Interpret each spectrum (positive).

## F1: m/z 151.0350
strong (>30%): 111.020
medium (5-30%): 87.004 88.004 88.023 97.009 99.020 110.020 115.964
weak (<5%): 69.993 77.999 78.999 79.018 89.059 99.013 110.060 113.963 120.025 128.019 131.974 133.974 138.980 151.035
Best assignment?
Probably not a sample metabolite as such: magnesium adduct ion, MgC5H7N2O2+. This scan alone may not settle the call. Retention 0.3 min.

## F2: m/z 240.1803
strong (>30%): 89.060 [C4H9O2+] 195.123 [C8H19O5+] 198.112
medium (5-30%): 90.977 133.086 142.050 153.091 177.112 [C8H17O4+] 187.094 196.099 199.116 199.996 218.007
weak (<5%): 107.070 125.023 125.060 130.087 139.039 139.075 151.096 [C6H15O4+] 173.083 180.102 181.086 185.092 196.126 198.083 212.150 240.180 [C10H26NO5+ precursor]
Annotation?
C10H26NO5+; most likely C10H22O5 as [M+NH4]+. No structure assigned. Retention 0.3 min.
Possible structures for C10H22O5 [M+NH4]+ (probability): 3,6,9,12-Tetraoxatetradecan-1-ol, CCOCCOCCOCCOCCO, p=20% | other, p=80%

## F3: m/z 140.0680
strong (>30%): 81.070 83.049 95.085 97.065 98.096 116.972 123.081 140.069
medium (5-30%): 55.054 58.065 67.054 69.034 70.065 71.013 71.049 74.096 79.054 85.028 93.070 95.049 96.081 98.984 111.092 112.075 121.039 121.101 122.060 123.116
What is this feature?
Ion formula probably C5H11NNaO2+. The call may need more than this one scan. Retention 0.4 min.

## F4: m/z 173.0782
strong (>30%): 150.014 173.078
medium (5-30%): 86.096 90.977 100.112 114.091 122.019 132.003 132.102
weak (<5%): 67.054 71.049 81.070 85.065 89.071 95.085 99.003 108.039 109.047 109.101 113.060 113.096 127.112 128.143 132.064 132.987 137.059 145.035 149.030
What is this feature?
Likely inorganic or metal-containing ion. This scan alone may not settle the call. Retention 0.4 min.

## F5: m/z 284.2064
strong (>30%): 89.060 [C4H9O2+] 133.086 [C6H13O3+] 239.148 [C10H23O6+]
medium (5-30%): 177.112
weak (<5%): 61.942 74.096 78.910 80.948 88.978 90.977 98.061 115.056 134.089 151.096 152.057 159.082 195.123 203.109 221.118 230.940 240.152 243.135 284.208 [C12H30NO6+ precursor]
Identity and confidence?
Tentatively 3,6,9,12,15-Pentaoxaheptadecan-1-ol, CCOCCOCCOCCOCCOCCO (C12H26O6, [M+NH4]+). Likely class: Organooxygen compounds. Retention 0.4 min.
Possible structures for C12H26O6 [M+NH4]+ (probability): 3,6,9,12,15-Pentaoxaheptadecan-1-ol, CCOCCOCCOCCOCCOCCO, p=54% | other, p=46%

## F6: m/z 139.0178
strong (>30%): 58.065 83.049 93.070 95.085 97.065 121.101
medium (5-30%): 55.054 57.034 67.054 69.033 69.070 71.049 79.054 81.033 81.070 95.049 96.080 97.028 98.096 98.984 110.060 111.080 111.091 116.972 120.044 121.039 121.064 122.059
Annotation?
Fragments with one fitting formula: 57.034 C3H5O+, 55.054 C4H7+. Formula: undetermined. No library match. Retention 0.4 min.

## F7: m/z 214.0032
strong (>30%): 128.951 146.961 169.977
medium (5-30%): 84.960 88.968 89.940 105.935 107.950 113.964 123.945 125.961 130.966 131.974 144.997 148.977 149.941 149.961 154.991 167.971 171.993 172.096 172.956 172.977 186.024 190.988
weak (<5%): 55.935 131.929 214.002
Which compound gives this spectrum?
Likely inorganic or metal-containing ion. Retention 0.4 min.

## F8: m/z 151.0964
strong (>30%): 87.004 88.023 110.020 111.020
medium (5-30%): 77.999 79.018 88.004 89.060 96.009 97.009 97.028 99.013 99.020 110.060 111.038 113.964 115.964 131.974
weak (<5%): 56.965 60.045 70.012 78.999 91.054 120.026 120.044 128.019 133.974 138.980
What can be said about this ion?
Ion formula probably C6H15O4+. Much of the strong signal is not assigned to this ion. Retention 0.4 min.

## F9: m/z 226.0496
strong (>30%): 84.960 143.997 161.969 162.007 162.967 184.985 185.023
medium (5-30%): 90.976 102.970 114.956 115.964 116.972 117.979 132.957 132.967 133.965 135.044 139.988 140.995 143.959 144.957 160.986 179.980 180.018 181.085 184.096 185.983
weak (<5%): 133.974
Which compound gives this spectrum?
Probably not a sample metabolite as such: calcium adduct ion, CaC7H12N3O3+. Retention 0.4 min.

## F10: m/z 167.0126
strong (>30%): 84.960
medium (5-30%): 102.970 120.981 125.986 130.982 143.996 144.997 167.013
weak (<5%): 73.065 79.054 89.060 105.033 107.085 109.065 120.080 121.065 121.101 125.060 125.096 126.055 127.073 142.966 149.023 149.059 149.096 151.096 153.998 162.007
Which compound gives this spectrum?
Likely inorganic or metal-containing ion. This scan alone may not settle the call. Retention 0.4 min.

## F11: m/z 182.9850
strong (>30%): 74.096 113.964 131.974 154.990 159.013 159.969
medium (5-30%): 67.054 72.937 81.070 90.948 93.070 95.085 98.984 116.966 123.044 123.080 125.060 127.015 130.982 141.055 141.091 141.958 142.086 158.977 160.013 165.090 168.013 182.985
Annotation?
Probably not a sample metabolite as such: iron adduct ion, FeC5H7N2O2+. Retention 0.5 min.

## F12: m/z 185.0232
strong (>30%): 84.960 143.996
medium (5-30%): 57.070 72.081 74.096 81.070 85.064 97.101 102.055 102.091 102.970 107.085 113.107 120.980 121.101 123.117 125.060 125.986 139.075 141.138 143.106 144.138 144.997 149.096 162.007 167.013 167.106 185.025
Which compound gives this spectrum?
Probably not a sample metabolite as such: calcium adduct ion, CaC5H9N2O3+. This scan alone may not settle the call. Retention 0.5 min.

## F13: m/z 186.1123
strong (>30%): 57.070 [C4H9+] 74.096 [C4H12N+] 85.028 [C4H5O2+] 102.055 [C4H8NO2+] 102.091 [C5H12NO+] 123.080 [C8H11O+] 141.139 144.997
medium (5-30%): 71.049 [C4H7O+] 81.070 [C6H9+] 83.085 [C6H11+] 84.959 85.065 [C5H9O+] 88.021 95.085 [C7H11+] 109.101 [C8H13+] 114.091 [C6H12NO+] 115.954 121.101 126.054 [C6H8NO2+] 128.950 132.956 133.965 151.075 [C9H11O2+] 153.998 162.967 167.107 172.008
Best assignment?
Ion formula probably C9H16NO3+. Retention 0.5 min.

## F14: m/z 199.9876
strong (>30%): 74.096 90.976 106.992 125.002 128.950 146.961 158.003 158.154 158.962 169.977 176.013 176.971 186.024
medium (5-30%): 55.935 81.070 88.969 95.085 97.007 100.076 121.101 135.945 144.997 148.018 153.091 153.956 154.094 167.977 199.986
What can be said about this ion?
Probably not a sample metabolite as such: iron adduct ion, FeC5H8N2O3+. Retention 0.5 min.

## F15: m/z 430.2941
strong (>30%): 214.107 [C10H16NO4+] 216.123 [C10H18NO4+] 412.284 [C26H38NO3+]
medium (5-30%): 87.044 [C4H7O2+] 89.059 115.039 [C5H7O3+] 123.116 [C9H15+] 133.086 159.065 [C7H11O4+] 161.132 [C12H17+] 170.117 [C9H16NO2+] 182.117 [C10H16NO2+] 225.163 [C17H21+] 261.183 340.227 [C22H30NO2+] 358.237 [C22H32NO3+] 384.289 [C25H38NO2+] 394.274 [C26H36NO2+] 413.289 430.294 [C26H40NO4+ precursor]
weak (<5%): 81.069 [C6H9+] 84.081 [C5H10N+] 105.070 196.133 [C11H18NO2+] 231.174 [C16H23O+] 316.227 [C20H30NO2+] 355.214 389.734
What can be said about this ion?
Tentatively CCC(C)c1c(O)c(C(=O)C2C3C(C)CC(C)CC3C=CC2C2(C)OC2C)c(O)n1C (C26H39NO4, [M+H]+). Retention 0.5 min.
Possible structures for C26H39NO4 [M+H]+ (probability): CCC(C)c1c(O)c(C(=O)C2C3C(C)CC(C)CC3C=CC2C2(C)OC2C)c(O)n1C, p=53% | CC(C)CC1C(=O)C(=C(O)C2C3C(C)CC(C)CC3C=CC2C2(C)OC2C)C(=O)N1C, p=9% | CC1=CC2CC(C)CC(C)C2C(C(=O)C2=C(O)C(C(C)C)N(C)C2=O)C1C1(C)OC1C, p=5% | Trichobotrysin A, CCC(C)C1C(=O)C(=C(O)C2C3C(C)CCCC3C=C(C)C2C2(C)OC2C)C(=O)N1C, p=4% | other, p=29%

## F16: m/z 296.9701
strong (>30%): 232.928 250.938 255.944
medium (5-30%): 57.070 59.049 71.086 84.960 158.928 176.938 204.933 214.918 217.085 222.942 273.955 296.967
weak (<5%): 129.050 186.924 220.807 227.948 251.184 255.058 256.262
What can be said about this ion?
Likely inorganic or metal-containing ion. Retention 0.6 min.

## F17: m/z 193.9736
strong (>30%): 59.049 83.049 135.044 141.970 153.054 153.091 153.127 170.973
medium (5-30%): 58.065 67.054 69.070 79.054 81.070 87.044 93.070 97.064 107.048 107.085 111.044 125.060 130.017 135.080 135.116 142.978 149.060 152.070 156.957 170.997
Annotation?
Formula: undetermined. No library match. Retention 0.6 min.

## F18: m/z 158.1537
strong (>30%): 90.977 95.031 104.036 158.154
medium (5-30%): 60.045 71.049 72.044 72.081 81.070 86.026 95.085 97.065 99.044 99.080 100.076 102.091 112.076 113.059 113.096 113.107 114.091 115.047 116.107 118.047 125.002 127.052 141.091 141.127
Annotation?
C9H20NO+; most likely C9H19NO as [M+H]+. No structure assigned. Retention 0.6 min.

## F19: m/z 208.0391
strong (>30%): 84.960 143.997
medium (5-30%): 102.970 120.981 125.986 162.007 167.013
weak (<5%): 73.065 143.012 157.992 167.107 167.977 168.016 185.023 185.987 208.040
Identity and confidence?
Probably not a sample metabolite as such: calcium adduct ion, CaC7H10N3O2+. Retention 0.6 min.

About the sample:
Instrument: Q Exactive
Study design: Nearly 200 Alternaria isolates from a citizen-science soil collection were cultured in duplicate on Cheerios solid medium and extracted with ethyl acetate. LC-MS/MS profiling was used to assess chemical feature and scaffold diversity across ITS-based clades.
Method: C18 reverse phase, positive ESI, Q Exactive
Run type: blank
Title: Chemical and Genetic Fungal Diversity
Tags: LCMS, ALTERNARIA
MassIVE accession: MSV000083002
